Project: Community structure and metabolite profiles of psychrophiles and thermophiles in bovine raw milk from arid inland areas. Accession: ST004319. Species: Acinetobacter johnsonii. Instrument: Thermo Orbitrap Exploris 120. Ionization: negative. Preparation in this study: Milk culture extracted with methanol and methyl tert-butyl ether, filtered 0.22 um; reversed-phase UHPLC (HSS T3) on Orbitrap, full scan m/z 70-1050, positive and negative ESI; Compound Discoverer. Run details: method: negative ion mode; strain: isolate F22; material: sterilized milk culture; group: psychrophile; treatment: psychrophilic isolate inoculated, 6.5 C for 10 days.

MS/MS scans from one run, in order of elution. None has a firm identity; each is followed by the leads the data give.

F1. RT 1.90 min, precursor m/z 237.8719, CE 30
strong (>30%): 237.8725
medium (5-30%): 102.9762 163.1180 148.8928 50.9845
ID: Likely inorganic or metal-containing ion.

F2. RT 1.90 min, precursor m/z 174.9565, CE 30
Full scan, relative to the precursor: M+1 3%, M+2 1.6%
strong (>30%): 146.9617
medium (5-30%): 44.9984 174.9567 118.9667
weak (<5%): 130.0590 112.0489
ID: Likely inorganic or metal-containing ion. A better scan would help confirm this.

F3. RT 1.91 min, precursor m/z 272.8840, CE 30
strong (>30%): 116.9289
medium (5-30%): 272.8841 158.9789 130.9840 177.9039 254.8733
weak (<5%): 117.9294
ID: Likely inorganic or metal-containing ion.

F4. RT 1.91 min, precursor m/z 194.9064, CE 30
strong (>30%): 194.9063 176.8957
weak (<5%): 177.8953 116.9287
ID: Likely inorganic or metal-containing ion.

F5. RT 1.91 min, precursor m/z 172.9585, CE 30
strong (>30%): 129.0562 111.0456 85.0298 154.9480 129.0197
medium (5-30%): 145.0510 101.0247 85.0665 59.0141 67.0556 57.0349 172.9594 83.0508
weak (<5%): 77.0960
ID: Losses from the precursor: H2O to 154.9480. The spectrum may be mixed.

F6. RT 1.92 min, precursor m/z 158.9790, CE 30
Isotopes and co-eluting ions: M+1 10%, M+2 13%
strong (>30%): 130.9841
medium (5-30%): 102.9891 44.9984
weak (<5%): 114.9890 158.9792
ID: Probably not a sample metabolite as such: magnesium adduct ion, MgC3H3O6-.

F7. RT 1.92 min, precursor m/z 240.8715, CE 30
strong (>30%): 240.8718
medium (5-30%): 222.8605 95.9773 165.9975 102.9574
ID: Likely inorganic or metal-containing ion.

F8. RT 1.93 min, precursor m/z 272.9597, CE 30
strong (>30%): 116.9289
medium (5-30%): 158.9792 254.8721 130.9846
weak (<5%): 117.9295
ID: Likely inorganic or metal-containing ion. The spectrum may be mixed.

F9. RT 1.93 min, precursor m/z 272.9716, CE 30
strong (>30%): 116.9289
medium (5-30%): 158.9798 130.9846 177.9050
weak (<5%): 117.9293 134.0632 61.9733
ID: Likely inorganic or metal-containing ion. The spectrum may be mixed.

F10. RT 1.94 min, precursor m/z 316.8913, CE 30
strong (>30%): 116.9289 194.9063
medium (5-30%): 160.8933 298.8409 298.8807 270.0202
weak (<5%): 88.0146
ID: Likely inorganic or metal-containing ion.

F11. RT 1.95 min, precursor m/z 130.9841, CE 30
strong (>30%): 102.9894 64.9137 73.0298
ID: Probably not a sample metabolite as such: magnesium adduct ion, MgC2H3O5-. A better scan would help confirm this.

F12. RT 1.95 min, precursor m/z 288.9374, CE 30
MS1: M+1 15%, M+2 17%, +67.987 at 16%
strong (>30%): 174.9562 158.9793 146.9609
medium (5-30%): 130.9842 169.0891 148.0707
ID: Likely inorganic or metal-containing ion.

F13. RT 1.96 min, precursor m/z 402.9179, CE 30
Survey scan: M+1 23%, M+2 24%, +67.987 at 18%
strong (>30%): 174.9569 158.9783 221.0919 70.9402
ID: Likely inorganic or metal-containing ion.

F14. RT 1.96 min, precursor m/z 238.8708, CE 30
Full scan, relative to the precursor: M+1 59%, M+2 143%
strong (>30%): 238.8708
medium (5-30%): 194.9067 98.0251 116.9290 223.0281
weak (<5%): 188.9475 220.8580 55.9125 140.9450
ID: Likely inorganic or metal-containing ion.

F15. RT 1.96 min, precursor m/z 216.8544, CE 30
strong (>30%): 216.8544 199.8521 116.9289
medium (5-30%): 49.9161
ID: Likely inorganic or metal-containing ion. A better scan would help confirm this.
